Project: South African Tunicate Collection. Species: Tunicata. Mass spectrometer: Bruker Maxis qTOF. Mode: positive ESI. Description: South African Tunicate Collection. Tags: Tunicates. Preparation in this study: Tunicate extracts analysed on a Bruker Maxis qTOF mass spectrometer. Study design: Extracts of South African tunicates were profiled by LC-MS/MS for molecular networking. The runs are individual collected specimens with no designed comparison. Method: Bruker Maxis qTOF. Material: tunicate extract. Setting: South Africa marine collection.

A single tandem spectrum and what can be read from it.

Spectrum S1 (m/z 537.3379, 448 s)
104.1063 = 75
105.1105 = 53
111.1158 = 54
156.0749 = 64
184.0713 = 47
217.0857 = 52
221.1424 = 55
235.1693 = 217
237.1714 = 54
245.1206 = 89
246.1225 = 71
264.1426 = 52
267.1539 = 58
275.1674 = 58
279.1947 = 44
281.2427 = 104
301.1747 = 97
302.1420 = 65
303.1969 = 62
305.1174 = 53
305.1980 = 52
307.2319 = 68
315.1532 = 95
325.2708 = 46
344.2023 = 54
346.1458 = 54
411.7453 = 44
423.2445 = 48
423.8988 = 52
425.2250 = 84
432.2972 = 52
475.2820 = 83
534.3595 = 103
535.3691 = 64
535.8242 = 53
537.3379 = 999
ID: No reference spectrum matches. No confident formula. Fragments with one fitting formula: 111.1158 C8H15+, 104.1063 C5H14NO+. Commonly read as 104.1063 (choline), though other structures fit.
